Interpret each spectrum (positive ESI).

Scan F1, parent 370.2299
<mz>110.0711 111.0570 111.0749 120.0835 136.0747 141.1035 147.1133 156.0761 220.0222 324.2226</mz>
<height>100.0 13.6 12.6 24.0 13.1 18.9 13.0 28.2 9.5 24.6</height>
<assignment>"C5H8N3+" "" "" "" "" "" "C6H15N2O2+" "C6H10N3O2+" "" ""</assignment>
Call: Tentative composition C18H32N3O5+. A better scan would help confirm this. Retention time: 193 s.

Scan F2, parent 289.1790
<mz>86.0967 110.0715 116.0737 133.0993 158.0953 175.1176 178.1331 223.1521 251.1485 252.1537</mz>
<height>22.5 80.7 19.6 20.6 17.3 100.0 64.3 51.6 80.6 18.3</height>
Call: By mass alone: 86.0967 C5H12N+. Retention time: 203 s.

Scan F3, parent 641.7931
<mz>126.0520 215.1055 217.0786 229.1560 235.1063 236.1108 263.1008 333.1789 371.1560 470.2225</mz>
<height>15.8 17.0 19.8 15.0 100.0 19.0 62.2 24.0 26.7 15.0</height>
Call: Unknown. Retention time: 203 s.

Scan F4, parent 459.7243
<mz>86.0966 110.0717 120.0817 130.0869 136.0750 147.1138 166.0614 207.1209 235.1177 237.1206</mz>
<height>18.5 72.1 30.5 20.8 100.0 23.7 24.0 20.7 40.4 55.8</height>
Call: By mass alone: 130.0869 C6H12NO2+, 86.0966 C5H12N+. Retention time: 215 s.

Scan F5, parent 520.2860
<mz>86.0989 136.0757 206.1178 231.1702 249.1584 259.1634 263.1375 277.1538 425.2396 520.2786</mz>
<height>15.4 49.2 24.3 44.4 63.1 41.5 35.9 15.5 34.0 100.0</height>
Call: By mass alone: 136.0757 C8H10NO+. Retention time: 219 s.

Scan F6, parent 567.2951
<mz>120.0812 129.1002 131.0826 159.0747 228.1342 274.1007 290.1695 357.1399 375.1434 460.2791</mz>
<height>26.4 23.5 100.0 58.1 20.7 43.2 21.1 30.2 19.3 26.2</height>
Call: By mass alone: 120.0812 C8H10N+. Retention time: 234 s.

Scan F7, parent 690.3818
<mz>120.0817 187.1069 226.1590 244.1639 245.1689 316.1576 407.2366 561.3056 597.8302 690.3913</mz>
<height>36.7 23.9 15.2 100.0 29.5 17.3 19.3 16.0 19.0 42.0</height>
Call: No confident match or formula. Retention time: 234 s.

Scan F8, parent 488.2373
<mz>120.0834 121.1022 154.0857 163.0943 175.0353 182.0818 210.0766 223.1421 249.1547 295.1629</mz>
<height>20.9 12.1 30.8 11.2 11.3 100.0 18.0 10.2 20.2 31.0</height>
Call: Not annotated. Retention time: 284 s.

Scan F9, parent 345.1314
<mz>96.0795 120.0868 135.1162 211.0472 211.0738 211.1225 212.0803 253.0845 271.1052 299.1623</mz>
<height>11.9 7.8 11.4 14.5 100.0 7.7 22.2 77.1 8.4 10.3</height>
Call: By mass alone: 135.1162 C10H15+. Retention time: 310 s.

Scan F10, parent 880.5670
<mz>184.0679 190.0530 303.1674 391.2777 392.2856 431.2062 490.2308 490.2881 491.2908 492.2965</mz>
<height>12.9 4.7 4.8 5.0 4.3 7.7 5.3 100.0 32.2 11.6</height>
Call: Tentative composition C48H83NO11P+. Retention time: 355 s.

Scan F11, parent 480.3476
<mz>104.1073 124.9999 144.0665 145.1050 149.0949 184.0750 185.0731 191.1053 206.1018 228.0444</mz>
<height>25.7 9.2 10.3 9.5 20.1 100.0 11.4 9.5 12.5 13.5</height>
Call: By mass alone: 104.1073 C5H14NO+. Retention time: 355 s.

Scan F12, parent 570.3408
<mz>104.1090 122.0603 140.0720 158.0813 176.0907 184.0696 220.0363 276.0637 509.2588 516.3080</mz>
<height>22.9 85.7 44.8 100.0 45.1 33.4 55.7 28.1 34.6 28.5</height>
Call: By mass alone: 158.0813 C7H12NO3+, 122.0603 C7H8NO+. Retention time: 399 s.

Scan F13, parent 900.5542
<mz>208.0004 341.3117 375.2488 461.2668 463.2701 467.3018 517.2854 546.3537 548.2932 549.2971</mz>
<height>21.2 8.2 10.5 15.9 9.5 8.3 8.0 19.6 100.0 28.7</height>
<assignment>"C5H7NO6P+" "" "" "" "C26H39O7+" "C26H43O7+" "" "C28H53NO7P+" "" ""</assignment>
Call: Tentative composition C47H83NO13P+. Retention time: 450 s.

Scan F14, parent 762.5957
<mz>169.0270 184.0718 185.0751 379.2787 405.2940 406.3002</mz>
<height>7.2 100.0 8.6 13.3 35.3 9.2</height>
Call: The ion is C42H85NO8P+. Retention time: 511 s.

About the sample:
Species: Mus musculus
Acquired on: maXis 4G
Study design: Mice were gavaged with vehicle or bile acids (glycocholic, taurocholic, a mix of novel phenylalanocholic, leucocholic and tyrosocholic acids, and PLT). Feces, blood and gut and liver tissues were sampled to follow bile acid metabolism and distribution.
This injection: material: colon; treatment: glycocholic acid gavage; extract: methanol-water (7:3)
Title: Bile acids gavage experiment
